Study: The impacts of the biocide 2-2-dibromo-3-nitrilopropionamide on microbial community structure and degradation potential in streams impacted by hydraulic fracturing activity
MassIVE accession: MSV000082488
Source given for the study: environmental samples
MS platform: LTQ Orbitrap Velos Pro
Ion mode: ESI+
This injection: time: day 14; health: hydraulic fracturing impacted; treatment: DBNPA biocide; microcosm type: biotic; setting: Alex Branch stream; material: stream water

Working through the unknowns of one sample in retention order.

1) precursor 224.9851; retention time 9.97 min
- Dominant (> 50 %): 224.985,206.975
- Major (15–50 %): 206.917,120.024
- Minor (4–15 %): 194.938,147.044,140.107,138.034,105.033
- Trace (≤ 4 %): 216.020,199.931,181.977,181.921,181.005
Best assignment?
Reads as inorganic or metal-containing ion.

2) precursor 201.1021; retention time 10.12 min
- Dominant (> 50 %): 201.102 [C12H13N2O+ precursor]
- Major (15–50 %): 120.024,108.044 [C6H6NO+ loss of C6H7N]
- Minor (4–15 %): 173.014,155.003
- Trace (≤ 4 %): 191.925,184.076 [C12H10NO+ loss of NH3],183.982,182.998,174.033,172.099,171.092,159.945,158.154,157.146,142.122,138.034,134.003
Identity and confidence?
[M+H]+ of C12H12N2O; best candidate, uncertain: 4,4`-Oxydianiline, Nc1ccc(Oc2ccc(N)cc2)cc1. This spectrum alone may not be enough to confirm it.
Possible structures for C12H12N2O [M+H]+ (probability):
4,4`-Oxydianiline, Nc1ccc(Oc2ccc(N)cc2)cc1 0.65
other 0.35

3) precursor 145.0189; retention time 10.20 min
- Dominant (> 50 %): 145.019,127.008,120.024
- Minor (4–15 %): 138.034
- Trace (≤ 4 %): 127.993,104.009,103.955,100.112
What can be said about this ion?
Reads as aluminium adduct ion (AlC3H6N2O3+).

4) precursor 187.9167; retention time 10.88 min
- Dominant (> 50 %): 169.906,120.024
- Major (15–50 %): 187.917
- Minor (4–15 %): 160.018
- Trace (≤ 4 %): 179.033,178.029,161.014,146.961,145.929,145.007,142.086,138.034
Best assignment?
Reads as inorganic or metal-containing ion.

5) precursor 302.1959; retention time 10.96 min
- Dominant (> 50 %): 123.117 [C9H15+],120.024
- Major (15–50 %): 241.144 [C13H21O4+ loss of C2H7NO],202.107 [C9H16NO4+],184.170 [C11H22NO+]
- Minor (4–15 %): 284.866,258.887,246.133 [C11H20NO5+ loss of C4H8],203.983,138.034,128.107 [C7H14NO+]
- Trace (≤ 4 %): 284.028,275.045,271.946,218.885,210.980,162.076,95.086
Which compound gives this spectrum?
C15H28NO5+; most likely C15H27NO5 as [M+H]+. No structure assigned.
Possible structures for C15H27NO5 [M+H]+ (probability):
CC1(C)CC(OC(=O)CCC(=O)O)CC(C)(C)N1CCO 0.15
CC1(C)CC(O)CC(C)(C)N1CCOC(=O)CCC(=O)O 0.08
CCON1C(C)(C)CC(OC(=O)CCC(=O)O)CC1(C)C 0.04
CC(O)N1C(C)(C)CC(OC(=O)CCC(=O)O)CC1(C)C 0.04
other 0.69

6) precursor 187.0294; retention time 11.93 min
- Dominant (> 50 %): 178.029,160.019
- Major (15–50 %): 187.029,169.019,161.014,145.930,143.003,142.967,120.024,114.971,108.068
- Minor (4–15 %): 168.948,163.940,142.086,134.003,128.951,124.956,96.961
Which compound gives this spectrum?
Neutral losses: H2O to 169.019, HCN to 160.019. Formula: undetermined. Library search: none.

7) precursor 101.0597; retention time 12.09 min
- Dominant (> 50 %): 83.049 [C5H7O+ loss of H2O],55.054 [C4H7+ loss of CH2O2]
- Major (15–50 %): 83.060,60.044
- Minor (4–15 %): 91.914,82.988,79.088,76.877,74.060,70.998,69.904,59.061,51.932
What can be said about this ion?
Best ion formula, uncertain: C5H9O2+. This spectrum alone may not be enough to confirm it.

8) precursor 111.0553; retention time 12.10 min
- Dominant (> 50 %): 94.029 [C5H4NO+ loss of NH3]
- Major (15–50 %): 83.060 [C4H7N2+ loss of CO],69.045 [C3H5N2+ loss of C2H2O]
- Minor (4–15 %): 107.001,105.935,99.120,97.996,96.069,95.878,93.070,85.066,72.935,65.099,54.045,52.937
What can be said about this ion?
Best ion formula, uncertain: C5H7N2O+. This spectrum alone may not be enough to confirm it.
Possible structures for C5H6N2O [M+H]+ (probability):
2-amino-3-hydroxypyridine, Nc1ncccc1O 0.12
other 0.88

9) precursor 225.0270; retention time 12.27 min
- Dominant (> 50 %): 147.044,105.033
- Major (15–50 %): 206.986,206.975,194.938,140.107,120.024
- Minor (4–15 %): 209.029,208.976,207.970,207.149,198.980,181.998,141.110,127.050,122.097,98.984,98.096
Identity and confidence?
By mass alone: 127.050 C5H7N2O2+. Formula: undetermined. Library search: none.

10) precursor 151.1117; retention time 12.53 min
- Dominant (> 50 %): 123.081 [C8H11O+ loss of C2H4],120.024,109.065 [C7H9O+ loss of C3H6]
- Major (15–50 %): 133.101 [C10H13+ loss of H2O],107.086 [C8H11+ loss of C2H4O]
- Minor (4–15 %): 123.117 [C9H15+ loss of CO],123.055,114.128,109.101 [C8H13+ loss of C2H2O],93.070 [C7H9+ loss of C3H6O],78.997
- Trace (≤ 4 %): 138.034,133.065,132.988,132.946,123.044,105.935,105.070
What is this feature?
The ion is C10H15O+.

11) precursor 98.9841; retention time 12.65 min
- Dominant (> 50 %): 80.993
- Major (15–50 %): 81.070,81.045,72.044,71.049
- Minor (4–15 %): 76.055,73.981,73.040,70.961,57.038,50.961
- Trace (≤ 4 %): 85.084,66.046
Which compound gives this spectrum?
Formula: undetermined. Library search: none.

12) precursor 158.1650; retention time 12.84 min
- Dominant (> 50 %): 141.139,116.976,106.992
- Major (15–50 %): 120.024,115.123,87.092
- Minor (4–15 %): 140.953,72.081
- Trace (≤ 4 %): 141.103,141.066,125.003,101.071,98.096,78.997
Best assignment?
Best ion formula, uncertain: C8H20N3+. Some main peaks are unassigned, so the spectrum may be mixed.

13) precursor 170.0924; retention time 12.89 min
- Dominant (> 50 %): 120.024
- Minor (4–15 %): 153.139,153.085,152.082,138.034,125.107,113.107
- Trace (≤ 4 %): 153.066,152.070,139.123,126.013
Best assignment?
Formula: undetermined. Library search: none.

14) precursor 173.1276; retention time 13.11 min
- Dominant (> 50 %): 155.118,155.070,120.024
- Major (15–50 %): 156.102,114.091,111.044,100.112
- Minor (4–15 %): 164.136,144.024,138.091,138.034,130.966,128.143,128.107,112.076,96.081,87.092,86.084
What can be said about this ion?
C8H17N2O2+; most likely C8H16N2O2 as [M+H]+. No structure assigned. Some main peaks are unassigned, so the spectrum may be mixed.

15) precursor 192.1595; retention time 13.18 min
- Dominant (> 50 %): 174.149 [C9H20NO2+ loss of H2O]
- Major (15–50 %): 192.159 [C9H22NO3+ precursor],156.138 [C9H18NO+ loss of 2 H2O]
- Trace (≤ 4 %): 116.107
What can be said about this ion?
[M+H]+ of C9H21NO3; a weak lead is Triisopropanolamine, CC(O)CN(CC(C)O)CC(C)O or something close to it. Class: Organonitrogen compounds.
Possible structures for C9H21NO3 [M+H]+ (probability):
Triisopropanolamine, CC(O)CN(CC(C)O)CC(C)O 0.26
other 0.74

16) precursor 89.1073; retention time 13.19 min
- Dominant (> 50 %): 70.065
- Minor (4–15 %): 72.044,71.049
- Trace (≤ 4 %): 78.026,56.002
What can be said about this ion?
C4H13N2+; most likely C4H12N2 as [M+H]+. No structure assigned. Some main peaks are unassigned, so the spectrum may be mixed.

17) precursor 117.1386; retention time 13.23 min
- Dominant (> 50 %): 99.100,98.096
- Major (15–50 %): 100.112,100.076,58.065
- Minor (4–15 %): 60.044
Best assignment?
The ion is C6H17N2+. A better scan would help confirm this. Some main peaks are unassigned, so the spectrum may be mixed.

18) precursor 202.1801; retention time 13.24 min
- Dominant (> 50 %): 202.180 [C11H24NO2+ precursor]
- Major (15–50 %): 146.118 [C7H16NO2+ loss of C4H8]
- Minor (4–15 %): 123.117 [C9H15+ loss of C2H9NO2],120.024,62.060 [C2H8NO+]
- Trace (≤ 4 %): 184.170 [C11H22NO+ loss of H2O],128.107,88.076,84.081 [C5H10N+]
What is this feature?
[M+H]+ of C11H23NO2; a weak lead is 4-Hydroxy-1-(2-hydroxyethyl)-2,2,6,6-tetramethylpiperidine, CC1(C)CC(O)CC(C)(C)N1CCO or something close to it.
Possible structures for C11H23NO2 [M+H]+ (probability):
4-Hydroxy-1-(2-hydroxyethyl)-2,2,6,6-tetramethylpiperidine, CC1(C)CC(O)CC(C)(C)N1CCO 0.36
1-(1-hydroxyethyl)-2,2,6,6-tetramethylpiperidin-4-ol, CC(O)N1C(C)(C)CC(O)CC1(C)C 0.06
1-(2-hydroxyethyl)-2,2,5,5-tetramethylpiperidin-4-ol, CC1(C)CN(CCO)C(C)(C)CC1O 0.05
other 0.53

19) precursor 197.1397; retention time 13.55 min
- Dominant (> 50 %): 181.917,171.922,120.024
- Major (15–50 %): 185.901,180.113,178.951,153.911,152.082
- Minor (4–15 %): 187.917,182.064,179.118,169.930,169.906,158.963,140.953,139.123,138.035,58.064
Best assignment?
Neutral losses: NH3 to 180.113, C2H7N to 152.082. By mass alone: 139.123 C8H15N2+, 58.064 C3H8N+. Formula: undetermined. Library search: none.

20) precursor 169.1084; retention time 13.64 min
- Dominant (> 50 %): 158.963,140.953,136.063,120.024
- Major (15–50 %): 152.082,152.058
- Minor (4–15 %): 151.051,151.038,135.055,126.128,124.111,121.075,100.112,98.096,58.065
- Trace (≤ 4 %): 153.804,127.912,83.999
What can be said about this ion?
Best ion formula, uncertain: C7H13N4O+. Some main peaks are unassigned, so the spectrum may be mixed.

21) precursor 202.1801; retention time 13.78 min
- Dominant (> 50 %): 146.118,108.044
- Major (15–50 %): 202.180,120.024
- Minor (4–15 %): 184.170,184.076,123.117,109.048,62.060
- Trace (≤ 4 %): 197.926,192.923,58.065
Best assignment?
Best ion formula, uncertain: C11H24NO2+.

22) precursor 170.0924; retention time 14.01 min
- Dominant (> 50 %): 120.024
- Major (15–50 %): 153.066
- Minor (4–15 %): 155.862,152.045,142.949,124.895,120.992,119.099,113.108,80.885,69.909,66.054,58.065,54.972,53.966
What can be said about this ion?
C7H12N3O2+; most likely C7H11N3O2 as [M+H]+. No structure assigned. Some main peaks are unassigned, so the spectrum may be mixed.

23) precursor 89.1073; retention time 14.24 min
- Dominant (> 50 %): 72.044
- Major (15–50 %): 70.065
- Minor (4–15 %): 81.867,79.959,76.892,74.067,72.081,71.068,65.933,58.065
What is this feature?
Best ion formula, uncertain: C4H13N2+. Some main peaks are unassigned, so the spectrum may be mixed.

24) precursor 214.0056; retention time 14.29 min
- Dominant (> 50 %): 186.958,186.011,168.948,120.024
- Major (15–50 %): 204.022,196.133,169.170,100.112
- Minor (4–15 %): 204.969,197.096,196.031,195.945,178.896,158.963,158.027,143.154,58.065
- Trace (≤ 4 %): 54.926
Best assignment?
Neutral losses: CO to 186.011, C2H7N to 168.948. Formula: undetermined. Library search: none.

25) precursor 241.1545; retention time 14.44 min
- Dominant (> 50 %): 223.144 [C12H19N2O2+ loss of H2O]
- Major (15–50 %): 224.128 [C12H18NO3+ loss of NH3],223.977,222.993
- Minor (4–15 %): 241.155 [C12H21N2O3+ precursor],223.941,223.030,222.959,205.134 [C12H17N2O+ loss of 2 H2O],143.118 [C7H15N2O+ loss of C5H6O2],120.024,114.091 [C6H12NO+]
- Trace (≤ 4 %): 238.930,220.919,213.160,197.165,128.071,113.107
Best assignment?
C12H21N2O3+; most likely C12H20N2O3 as [M+H]+. No structure assigned.
